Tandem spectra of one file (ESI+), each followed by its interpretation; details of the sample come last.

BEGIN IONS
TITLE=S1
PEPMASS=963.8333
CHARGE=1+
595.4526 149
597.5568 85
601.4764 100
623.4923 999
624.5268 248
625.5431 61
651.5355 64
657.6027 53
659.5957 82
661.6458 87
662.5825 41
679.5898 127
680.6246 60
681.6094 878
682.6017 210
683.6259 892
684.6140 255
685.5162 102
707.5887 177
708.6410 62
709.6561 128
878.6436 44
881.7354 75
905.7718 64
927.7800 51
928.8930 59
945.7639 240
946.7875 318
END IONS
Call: Composition C61H112NaO6+; not identified further. This scan alone may not settle the call. Eluted at 29.4 min.

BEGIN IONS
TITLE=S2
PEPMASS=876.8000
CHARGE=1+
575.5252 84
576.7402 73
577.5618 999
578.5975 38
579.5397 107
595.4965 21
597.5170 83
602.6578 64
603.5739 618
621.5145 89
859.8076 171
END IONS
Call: Composition C55H106NO6+; not identified further. This scan alone may not settle the call. Eluted at 30.4 min.

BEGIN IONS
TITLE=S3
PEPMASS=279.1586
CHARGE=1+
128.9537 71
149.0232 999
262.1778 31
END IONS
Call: Likely formula C16H22O4 ([M+H]+, ion C16H23O4+). Class: Benzene and substituted derivatives. Eluted at 31.0 min.
Chance of each structure for C16H22O4 [M+H]+: Dibutyl phthalate, CCCCOC(=O)c1ccccc1C(=O)OCCCC 0.30; Diisobutyl phthalate, CC(C)COC(=O)c1ccccc1C(=O)OCC(C)C 0.11; MEHP, CCCCC(CC)COC(=O)c1ccccc1C(=O)O 0.07; Octyl hydrogen phthalate, CCCCCCCCOC(=O)c1ccccc1C(=O)O 0.05; none of these 0.47

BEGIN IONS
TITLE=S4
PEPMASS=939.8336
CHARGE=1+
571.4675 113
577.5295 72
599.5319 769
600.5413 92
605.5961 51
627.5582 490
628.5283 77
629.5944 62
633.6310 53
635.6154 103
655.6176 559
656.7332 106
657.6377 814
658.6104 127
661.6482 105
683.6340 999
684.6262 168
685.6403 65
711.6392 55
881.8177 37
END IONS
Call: Tentative composition C61H111O6+. Eluted at 30.0 min.

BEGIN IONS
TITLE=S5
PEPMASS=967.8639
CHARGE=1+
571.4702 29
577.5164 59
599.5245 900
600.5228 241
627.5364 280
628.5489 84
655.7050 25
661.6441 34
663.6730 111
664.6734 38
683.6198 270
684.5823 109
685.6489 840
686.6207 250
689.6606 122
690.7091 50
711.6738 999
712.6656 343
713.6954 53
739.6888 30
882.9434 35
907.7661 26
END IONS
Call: Tentative composition C63H115O6+. This scan alone may not settle the call. Eluted at 30.9 min.

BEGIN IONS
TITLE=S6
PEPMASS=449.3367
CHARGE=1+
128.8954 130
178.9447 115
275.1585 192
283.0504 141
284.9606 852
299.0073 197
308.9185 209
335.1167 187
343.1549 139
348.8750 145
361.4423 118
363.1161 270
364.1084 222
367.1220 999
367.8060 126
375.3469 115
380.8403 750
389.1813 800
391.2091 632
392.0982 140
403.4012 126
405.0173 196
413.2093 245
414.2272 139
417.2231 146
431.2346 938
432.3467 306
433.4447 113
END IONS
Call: Tentative composition C26H45N2O4+. This scan alone may not settle the call. Some main peaks are unassigned, so the spectrum may be mixed. Eluted at 30.5 min.

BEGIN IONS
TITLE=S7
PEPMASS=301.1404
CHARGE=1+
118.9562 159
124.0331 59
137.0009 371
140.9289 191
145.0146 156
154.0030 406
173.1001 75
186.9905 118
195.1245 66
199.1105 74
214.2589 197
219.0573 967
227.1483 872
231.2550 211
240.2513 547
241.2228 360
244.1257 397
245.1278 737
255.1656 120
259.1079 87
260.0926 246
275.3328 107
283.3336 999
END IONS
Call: Tentative composition C16H22NaO4+. This scan alone may not settle the call. Eluted at 30.2 min.

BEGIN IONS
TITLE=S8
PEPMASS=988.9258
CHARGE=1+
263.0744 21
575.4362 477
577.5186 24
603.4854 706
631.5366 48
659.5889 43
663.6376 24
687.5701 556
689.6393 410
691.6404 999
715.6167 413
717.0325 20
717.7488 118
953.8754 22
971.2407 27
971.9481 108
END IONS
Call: Tentative composition C63H122NO6+. Some main peaks are unassigned, so the spectrum may be mixed. Eluted at 31.0 min.

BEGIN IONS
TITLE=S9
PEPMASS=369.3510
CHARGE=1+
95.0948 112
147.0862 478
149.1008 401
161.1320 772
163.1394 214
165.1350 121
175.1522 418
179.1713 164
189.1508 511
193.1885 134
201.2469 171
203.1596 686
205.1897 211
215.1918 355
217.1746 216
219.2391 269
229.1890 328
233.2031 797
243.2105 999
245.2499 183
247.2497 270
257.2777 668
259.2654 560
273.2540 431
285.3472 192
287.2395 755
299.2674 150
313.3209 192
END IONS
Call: Tentative composition C27H45+. Some main peaks are unassigned, so the spectrum may be mixed. Eluted at 31.0 min.

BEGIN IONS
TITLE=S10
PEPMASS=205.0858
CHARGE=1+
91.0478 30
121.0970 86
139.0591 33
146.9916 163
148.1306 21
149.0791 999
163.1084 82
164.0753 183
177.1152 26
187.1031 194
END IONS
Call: Tentative composition C12H13O3+. This scan alone may not settle the call. Some main peaks are unassigned, so the spectrum may be mixed. Eluted at 31.2 min.

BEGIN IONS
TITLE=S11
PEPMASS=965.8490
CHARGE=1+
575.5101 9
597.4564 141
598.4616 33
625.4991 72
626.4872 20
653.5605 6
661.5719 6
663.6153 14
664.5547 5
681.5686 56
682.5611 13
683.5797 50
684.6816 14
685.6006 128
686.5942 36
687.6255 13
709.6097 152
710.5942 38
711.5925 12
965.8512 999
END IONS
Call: Tentative composition C63H113O6+. This scan alone may not settle the call. Eluted at 30.1 min.

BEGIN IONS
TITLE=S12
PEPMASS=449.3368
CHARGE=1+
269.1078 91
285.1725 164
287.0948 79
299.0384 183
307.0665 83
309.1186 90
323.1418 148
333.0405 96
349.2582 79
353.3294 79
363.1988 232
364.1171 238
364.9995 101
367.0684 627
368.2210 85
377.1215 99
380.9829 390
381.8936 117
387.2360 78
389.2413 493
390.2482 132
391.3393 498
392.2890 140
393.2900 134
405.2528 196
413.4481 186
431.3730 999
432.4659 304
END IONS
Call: Tentative composition C26H45N2O4+. This scan alone may not settle the call. Some main peaks are unassigned, so the spectrum may be mixed. Eluted at 30.0 min.

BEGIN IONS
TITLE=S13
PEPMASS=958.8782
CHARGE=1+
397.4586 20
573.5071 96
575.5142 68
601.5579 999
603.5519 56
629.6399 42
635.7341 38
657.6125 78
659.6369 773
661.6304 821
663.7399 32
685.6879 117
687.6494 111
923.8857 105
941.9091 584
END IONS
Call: Composition C61H116NO6+; not identified further. Eluted at 29.4 min.

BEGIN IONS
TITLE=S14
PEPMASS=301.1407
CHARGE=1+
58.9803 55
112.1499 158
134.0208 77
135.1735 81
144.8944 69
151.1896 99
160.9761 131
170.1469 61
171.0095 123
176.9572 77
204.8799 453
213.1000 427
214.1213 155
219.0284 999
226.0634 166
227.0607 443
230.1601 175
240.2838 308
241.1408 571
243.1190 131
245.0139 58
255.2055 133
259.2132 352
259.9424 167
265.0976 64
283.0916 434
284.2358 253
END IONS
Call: Tentative composition C16H22NaO4+. This scan alone may not settle the call. Eluted at 31.4 min.

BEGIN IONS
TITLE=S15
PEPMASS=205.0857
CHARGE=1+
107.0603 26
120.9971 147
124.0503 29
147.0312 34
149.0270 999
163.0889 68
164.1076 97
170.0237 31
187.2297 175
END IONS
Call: Tentative composition C12H13O3+. Some main peaks are unassigned, so the spectrum may be mixed. Eluted at 30.6 min.

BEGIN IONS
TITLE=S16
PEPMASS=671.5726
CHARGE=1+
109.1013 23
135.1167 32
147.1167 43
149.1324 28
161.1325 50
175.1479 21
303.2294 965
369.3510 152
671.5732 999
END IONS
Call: Tentatively the lipid CE 18:2 (C45H76O2, [M+Na]+). Eluted at 30.2 min.

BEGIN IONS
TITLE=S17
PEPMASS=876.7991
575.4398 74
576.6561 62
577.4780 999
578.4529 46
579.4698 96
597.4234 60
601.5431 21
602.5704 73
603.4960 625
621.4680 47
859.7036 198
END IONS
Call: Composition C55H106NO6+; not identified further. This scan alone may not settle the call. Eluted at 29.7 min.

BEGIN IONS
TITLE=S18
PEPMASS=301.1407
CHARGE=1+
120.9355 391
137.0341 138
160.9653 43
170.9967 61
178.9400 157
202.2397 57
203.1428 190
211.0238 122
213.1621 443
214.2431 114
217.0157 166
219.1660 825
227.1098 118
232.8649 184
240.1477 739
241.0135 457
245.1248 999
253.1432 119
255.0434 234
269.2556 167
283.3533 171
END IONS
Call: Tentative composition C16H22NaO4+. This scan alone may not settle the call. Eluted at 30.6 min.

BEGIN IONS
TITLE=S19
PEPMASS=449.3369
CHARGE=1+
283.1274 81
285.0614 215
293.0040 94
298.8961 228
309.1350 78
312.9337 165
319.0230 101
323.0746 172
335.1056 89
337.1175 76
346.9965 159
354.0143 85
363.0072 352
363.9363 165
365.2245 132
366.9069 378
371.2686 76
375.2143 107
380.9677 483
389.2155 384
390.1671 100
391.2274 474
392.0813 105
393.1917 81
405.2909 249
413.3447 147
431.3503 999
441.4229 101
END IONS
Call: Tentative composition C26H45N2O4+. This scan alone may not settle the call. Some main peaks are unassigned, so the spectrum may be mixed. Eluted at 31.1 min.

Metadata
Organism or sample type: Homo sapiens
Instrument: LTQ Velos ETD
Study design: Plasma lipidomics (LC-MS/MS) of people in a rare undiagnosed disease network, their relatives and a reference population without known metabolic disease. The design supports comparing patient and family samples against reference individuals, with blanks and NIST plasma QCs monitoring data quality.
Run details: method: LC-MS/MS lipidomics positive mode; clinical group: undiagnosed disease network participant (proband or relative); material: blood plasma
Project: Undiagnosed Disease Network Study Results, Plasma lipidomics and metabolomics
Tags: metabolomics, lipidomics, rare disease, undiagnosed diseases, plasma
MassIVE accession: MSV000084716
